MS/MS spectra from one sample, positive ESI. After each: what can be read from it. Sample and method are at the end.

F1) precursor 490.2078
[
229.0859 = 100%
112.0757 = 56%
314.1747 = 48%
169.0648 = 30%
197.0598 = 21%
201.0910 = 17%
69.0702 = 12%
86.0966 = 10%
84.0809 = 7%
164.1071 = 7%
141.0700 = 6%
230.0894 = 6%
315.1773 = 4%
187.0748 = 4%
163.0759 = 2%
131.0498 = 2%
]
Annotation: Likely formula C25H31NO9 ([M+H]+, ion C25H32NO9+). Likely class: Organooxygen compounds. Confidence 0.89. RT = 245 s.
Peak formulas, by exact mass: 314.1747 C19H24NO3+ loss of C6H8O6 | 229.0859 C14H13O3+ | 201.0910 C13H13O2+ | 197.0598 C13H9O2+ | 169.0648 C12H9O+ | 164.1071 C10H14NO+ | 141.0700 C11H9+ | 112.0757 C6H10NO+ | 86.0966 C5H12N+ | 84.0809 C5H10N+ | 69.0702 C5H9+
Structure candidates for C25H31NO9 [M+H]+, most likely first: COc1cc(C=CC=CC=CC(=O)N2CCCCC2)ccc1OC1OC(C(=O)O)C(O)C(O)C1O (in silico) (0.15) | other (0.85)

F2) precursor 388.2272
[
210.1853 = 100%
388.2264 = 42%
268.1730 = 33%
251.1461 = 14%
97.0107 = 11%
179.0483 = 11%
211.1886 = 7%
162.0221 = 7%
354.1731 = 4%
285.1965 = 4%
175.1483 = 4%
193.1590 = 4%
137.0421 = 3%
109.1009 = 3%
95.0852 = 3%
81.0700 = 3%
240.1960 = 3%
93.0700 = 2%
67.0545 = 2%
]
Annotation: Tentative formulas, best first: C18H34N3O4S+ (89% of fragment height). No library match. RT = 236 s

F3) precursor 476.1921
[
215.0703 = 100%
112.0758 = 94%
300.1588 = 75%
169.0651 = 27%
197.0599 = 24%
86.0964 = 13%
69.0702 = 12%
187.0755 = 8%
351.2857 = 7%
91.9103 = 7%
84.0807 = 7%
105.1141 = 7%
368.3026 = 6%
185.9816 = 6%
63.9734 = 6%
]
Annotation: Likely formula C24H29NO9 ([M+H]+, ion C24H30NO9+). Confidence 0.85. RT = 239 s.
Peak formulas, by exact mass: 300.1588 C18H22NO3+ loss of C6H8O6 | 215.0703 C13H11O3+ | 197.0599 C13H9O2+ | 187.0755 C12H11O2+ | 169.0651 C12H9O+ | 112.0758 C6H10NO+ | 86.0964 C5H12N+ | 84.0807 C5H10N+ | 69.0702 C5H9+

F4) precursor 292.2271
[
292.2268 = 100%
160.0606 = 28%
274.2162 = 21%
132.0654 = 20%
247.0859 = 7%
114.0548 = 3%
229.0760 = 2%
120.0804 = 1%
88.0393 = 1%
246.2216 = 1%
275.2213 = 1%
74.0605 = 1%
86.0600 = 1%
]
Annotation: Ion formula probably C18H30NO2+. RT = 237 s

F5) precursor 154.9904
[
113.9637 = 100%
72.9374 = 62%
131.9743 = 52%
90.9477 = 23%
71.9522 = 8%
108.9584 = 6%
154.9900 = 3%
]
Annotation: Reads as inorganic or metal-containing ion. Confidence 0.80. RT = 243 s

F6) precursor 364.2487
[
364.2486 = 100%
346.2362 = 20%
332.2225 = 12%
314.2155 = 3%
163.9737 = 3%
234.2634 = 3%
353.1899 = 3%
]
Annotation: Likely formula C21H33NO4 ([M+H]+, ion C21H34NO4+). RT = 246 s

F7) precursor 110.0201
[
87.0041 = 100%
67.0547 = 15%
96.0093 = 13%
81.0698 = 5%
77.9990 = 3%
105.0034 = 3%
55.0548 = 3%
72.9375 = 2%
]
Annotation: No formula scored well. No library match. RT = 247 s

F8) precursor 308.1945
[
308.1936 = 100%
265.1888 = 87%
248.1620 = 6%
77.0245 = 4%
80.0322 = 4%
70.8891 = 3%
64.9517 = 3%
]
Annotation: Likely formula C14H27N3O3 ([M+Na]+, ion C14H27N3NaO3+). Confidence 0.75. RT = 244 s.
Peak formulas, by exact mass: 308.1936 C14H27N3NaO3+ (precursor) | 265.1888 C13H26N2NaO2+ loss of HNCO | 248.1620 C13H23NNaO2+ loss of CH4N2O

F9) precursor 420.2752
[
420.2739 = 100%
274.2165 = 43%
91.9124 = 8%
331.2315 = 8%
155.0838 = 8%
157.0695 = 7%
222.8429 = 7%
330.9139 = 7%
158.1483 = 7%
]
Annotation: Ion formula C24H38NO5+; adduct and structure open. A better scan would help confirm this. RT = 244 s

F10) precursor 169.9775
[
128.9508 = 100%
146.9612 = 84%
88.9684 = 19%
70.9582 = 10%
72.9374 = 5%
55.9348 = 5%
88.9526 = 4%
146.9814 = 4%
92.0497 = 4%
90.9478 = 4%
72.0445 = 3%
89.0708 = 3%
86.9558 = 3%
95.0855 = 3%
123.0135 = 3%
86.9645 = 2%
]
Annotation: Reads as inorganic or metal-containing ion. Confidence 0.80. RT = 235 s

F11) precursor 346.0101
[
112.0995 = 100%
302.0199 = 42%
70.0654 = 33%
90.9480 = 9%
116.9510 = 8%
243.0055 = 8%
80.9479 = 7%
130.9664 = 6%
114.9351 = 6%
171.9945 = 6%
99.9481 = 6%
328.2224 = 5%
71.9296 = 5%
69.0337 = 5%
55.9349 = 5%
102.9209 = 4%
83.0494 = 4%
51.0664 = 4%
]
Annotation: Precursor loses CO2 to 302.0199. Fragments with one fitting formula: 70.0654 C4H8N+. Often a marker: 70.0654 (proline immonium); isomers are possible. No formula scored well. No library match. RT = 249 s

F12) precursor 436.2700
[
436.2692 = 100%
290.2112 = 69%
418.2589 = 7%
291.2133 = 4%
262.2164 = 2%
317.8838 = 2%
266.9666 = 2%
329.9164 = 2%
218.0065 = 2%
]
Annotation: Likely formula C24H37NO6 ([M+H]+, ion C24H38NO6+). Confidence 0.76. RT = 242 s.
Peak formulas, by exact mass: 436.2692 C24H38NO6+ (precursor) | 418.2589 C24H36NO5+ loss of H2O | 290.2112 C18H28NO2+ loss of C6H10O4

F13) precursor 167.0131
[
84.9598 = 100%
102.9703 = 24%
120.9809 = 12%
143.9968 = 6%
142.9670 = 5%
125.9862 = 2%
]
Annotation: Reads as inorganic or metal-containing ion. Confidence 0.80. RT = 245 s

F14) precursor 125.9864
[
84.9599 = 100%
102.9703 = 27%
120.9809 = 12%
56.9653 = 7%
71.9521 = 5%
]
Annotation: Reads as calcium adduct ion (CaC3H4NO2+). Confidence 0.65. RT = 248 s

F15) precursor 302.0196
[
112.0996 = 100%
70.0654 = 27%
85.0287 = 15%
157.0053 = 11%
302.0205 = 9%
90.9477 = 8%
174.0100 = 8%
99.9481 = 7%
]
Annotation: Fragments with one fitting formula: 85.0287 C4H5O2+, 70.0654 C4H8N+. Often a marker: 70.0654 (proline immonium); isomers are possible. No formula scored well. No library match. RT = 249 s

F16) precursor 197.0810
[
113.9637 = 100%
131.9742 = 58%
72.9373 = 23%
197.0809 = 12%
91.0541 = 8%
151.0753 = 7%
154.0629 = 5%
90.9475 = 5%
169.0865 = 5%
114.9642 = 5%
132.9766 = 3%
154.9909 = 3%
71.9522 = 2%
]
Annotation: Likely formula C10H12O4 ([M+H]+, ion C10H13O4+). Much of the strong signal is not assigned to this ion. RT = 243 s

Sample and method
Organism or sample type: Homo sapiens
Acquired on: Q Exactive
Method: C18 positive mode Q Exactive
Time: Visit1
Material: blood plasma
Extract: methanol-water (4:1)
Sampling clock time: 23:15
Clinical group: sleep deprivation
Title: ONR Primary - Human-Plasma
